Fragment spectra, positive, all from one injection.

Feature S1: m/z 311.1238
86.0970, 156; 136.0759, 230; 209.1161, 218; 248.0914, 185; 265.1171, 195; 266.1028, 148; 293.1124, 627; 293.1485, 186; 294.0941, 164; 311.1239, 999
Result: Best ion formula, uncertain: C14H19N2O6+. Retention time: 1.6 min.
Fragment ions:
- m/z 86.0970 C5H12N+
- m/z 136.0759 C8H10NO+
- m/z 266.1028 C13H16NO5+ loss of CH3NO
- m/z 311.1239 precursor

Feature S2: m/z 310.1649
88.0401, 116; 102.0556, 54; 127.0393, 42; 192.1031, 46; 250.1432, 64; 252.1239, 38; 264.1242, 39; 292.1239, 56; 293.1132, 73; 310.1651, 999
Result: Best ion formula, uncertain: C16H24NO5+. This scan alone may not settle the call. Retention time: 1.7 min.
Fragment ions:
- m/z 88.0401 C3H6NO2+
- m/z 102.0556 C4H8NO2+
- m/z 127.0393 C6H7O3+
- m/z 192.1031 C11H14NO2+
- m/z 252.1239 C13H18NO4+ loss of C3H6O
- m/z 264.1242 C14H18NO4+ loss of C2H6O
- m/z 310.1651 precursor

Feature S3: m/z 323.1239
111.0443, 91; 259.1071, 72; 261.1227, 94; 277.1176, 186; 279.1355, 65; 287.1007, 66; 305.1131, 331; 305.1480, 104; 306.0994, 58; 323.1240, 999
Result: Best ion formula, uncertain: C15H19N2O6+. Retention time: 1.7 min.
Fragment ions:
- m/z 111.0443 C6H7O2+
- m/z 279.1355 C14H19N2O4+ loss of CO2
- m/z 305.1131 C15H17N2O5+ loss of H2O
- m/z 323.1240 precursor

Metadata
Source given for the study: environmental samples
MS platform: Q Exactive
Preparation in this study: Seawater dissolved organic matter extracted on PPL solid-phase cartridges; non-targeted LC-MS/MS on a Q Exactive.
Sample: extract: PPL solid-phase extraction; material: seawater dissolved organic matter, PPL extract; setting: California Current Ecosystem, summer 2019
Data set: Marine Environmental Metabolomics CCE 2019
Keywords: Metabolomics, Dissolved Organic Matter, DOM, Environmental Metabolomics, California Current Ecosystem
